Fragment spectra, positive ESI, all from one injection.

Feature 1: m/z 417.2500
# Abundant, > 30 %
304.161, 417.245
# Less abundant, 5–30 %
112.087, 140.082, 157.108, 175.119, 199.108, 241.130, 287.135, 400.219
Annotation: Fragments with one fitting formula: 157.108 C6H13N4O+, 140.082 C6H10N3O+, 112.087 C5H10N3+. RT = 0.6 min

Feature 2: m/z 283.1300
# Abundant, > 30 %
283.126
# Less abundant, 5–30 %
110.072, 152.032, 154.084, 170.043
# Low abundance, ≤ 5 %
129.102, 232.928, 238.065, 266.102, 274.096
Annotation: Precursor loses NH3 to 266.102. Fragments with one fitting formula: 129.102 C6H13N2O+, 110.072 C5H8N3+. Possible markers: 110.072 (histidine immonium). RT = 0.8 min

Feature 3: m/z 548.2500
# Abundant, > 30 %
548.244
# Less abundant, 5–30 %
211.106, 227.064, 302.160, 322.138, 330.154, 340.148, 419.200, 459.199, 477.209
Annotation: Unassigned. RT = 0.9 min

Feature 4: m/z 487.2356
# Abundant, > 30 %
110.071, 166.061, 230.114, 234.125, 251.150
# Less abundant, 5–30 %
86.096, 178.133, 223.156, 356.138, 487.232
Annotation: Fragments with one fitting formula: 110.071 C5H8N3+, 86.096 C5H12N+. Possible markers: 110.071 (histidine immonium), 86.096 (leucine or isoleucine immonium). RT = 0.9 min

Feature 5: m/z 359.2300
# Abundant, > 30 %
86.097 [C5H12N+], 199.181 [C11H23N2O+]
# Less abundant, 5–30 %
84.081 [C5H10N+], 129.103 [C6H13N2O+], 133.061 [C4H9N2O3+], 227.175 [C12H23N2O2+], 246.146 [C10H20N3O4+]
# Low abundance, ≤ 5 %
110.072 [C5H8N3+]
Annotation: [M+H]+ of C16H30N4O5; a weak lead is Ile-Leu-Asn, CCC(C)C(N)C(=O)NC(CC(C)C)C(=O)NC(CC(N)=O)C(=O)O or something close to it. Likely class: Polypeptides. RT = 0.9 min.
Structure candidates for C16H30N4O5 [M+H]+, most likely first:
- 0.11 Ile-Leu-Asn, CCC(C)C(N)C(=O)NC(CC(C)C)C(=O)NC(CC(N)=O)C(=O)O
- 0.06 Leu-Leu-Asn, CC(C)CC(N)C(=O)NC(CC(C)C)C(=O)NC(CC(N)=O)C(=O)O
- 0.05 Leu-Ile-Asn, CCC(C)C(NC(=O)C(N)CC(C)C)C(=O)NC(CC(N)=O)C(=O)O
- 0.05 Ile-Ile-Asn, CCC(C)C(N)C(=O)NC(C(=O)NC(CC(N)=O)C(=O)O)C(C)CC
- 0.73 none of these

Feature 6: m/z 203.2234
# Abundant, > 30 %
112.112, 129.139 [C7H17N2+ (C3H10N2 lost)]
# Less abundant, 5–30 %
84.081 [C5H10N+], 86.097 [C5H12N+], 203.223 [C10H27N4+ (precursor)]
Annotation: Likely formula C10H26N4 ([M+H]+, ion C10H27N4+). Likely class: Organonitrogen compounds. RT = 1.0 min.
Structure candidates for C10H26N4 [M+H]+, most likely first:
- 0.30 Spermine, NCCCNCCCCNCCCN
- 0.70 none of these

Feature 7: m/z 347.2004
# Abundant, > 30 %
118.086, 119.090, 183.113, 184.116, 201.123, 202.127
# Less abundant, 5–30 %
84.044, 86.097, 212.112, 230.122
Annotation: Likely formula C15H27N3O6 ([M+H]+, ion C15H28N3O6+). The selected precursor is its M+1 isotope peak. RT = 1.0 min

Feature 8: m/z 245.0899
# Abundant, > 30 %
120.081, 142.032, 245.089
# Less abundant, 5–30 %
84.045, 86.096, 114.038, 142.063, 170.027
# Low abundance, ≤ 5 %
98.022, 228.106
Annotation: Composition C11H14N2NaO3+; not identified further. This ion alone may not settle the call. RT = 1.1 min

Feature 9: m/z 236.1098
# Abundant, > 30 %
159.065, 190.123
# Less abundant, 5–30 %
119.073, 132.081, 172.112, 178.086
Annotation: Fragments with one fitting formula: 172.112 C12H14N+, 132.081 C9H10N+. RT = 1.1 min

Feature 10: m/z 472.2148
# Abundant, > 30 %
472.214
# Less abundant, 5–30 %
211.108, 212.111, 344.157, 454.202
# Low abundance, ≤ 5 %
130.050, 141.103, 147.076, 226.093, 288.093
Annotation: Fragments with one fitting formula: 147.076 C5H11N2O3+, 141.103 C7H13N2O+, 130.050 C5H8NO3+. RT = 1.1 min

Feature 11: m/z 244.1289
# Abundant, > 30 %
130.050 [C5H8NO3+], 147.076 [C5H11N2O3+ (C5H7NO lost)], 244.129 [C10H18N3O4+ (precursor)]
# Less abundant, 5–30 %
84.044 [C4H6NO+], 84.081 [C5H10N+], 86.097 [C5H12N+], 129.102 [C6H13N2O+], 227.103 [C10H15N2O4+ (NH3 lost)]
Annotation: [M+H]+ of C10H17N3O4; probably Pro-Gln, NC(=O)CCC(NC(=O)C1CCCN1)C(=O)O or a near isomer. RT = 1.1 min.
Structure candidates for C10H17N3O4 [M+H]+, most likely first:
- 0.83 Pro-Gln, NC(=O)CCC(NC(=O)C1CCCN1)C(=O)O
- 0.17 none of these

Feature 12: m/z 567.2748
# Abundant, > 30 %
567.275 [C23H40N6NaO9+ (precursor)]
# Less abundant, 5–30 %
281.122 [C10H18N4NaO4+], 327.126, 380.154 [C14H23N5NaO6+], 424.180 [C16H27N5NaO7+], 468.206 [C18H31N5NaO8+ (C5H9NO lost)], 523.249 [C21H36N6NaO8+ (C2H4O lost)]
# Low abundance, ≤ 5 %
283.100, 325.149, 371.155
Annotation: Likely formula C23H40N6O9 ([M+Na]+, ion C23H40N6NaO9+). RT = 1.1 min.
Structure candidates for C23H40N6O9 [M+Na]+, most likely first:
- 0.18 CC(C)C(NC(=O)C1CCCN1C(=O)C(NC(=O)C(CCC(N)=O)NC(=O)C(N)C(C)O)C(C)O)C(=O)O (in silico)
- 0.82 none of these

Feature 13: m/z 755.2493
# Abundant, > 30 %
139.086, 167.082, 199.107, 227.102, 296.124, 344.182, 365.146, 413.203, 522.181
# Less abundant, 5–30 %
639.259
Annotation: Fragments with one fitting formula: 167.082 C8H11N2O2+, 139.086 C7H11N2O+. RT = 1.5 min

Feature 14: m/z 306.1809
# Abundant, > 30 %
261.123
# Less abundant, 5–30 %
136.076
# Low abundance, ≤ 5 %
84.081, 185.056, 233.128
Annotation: Precursor loses C2H7N to 261.123. Ranked ion formulas (unconfirmed): C16H24N3O3+, score 0.90. Top candidate: [M+H]+ of C16H23N3O3. If C16H24N3O3+: assigned ions: 261.123 C14H17N2O3+, 233.128 C13H17N2O2+, 136.076 C8H10NO+, 84.081 C5H10N+. RT = 1.5 min

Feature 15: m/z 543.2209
# Abundant, > 30 %
283.105 [C14H16N2NaO3+]
# Less abundant, 5–30 %
86.096 [C5H12N+], 147.077 [C5H11N2O3+], 244.129 [C10H18N3O4+], 245.132 [C19H17+]
Annotation: Tentative composition C28H32N4NaO6+. This ion alone may not settle the call. RT = 1.6 min

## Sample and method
The study covers: Pseudomonas, Bacillus
Mass spectrometer: Q Exactive
Study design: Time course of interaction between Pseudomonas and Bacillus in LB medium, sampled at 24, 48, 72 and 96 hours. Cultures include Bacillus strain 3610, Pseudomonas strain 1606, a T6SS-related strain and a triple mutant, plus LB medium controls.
Medium: LB
Time: 24 hours
Data set: Pseud Bac timecourse
Repository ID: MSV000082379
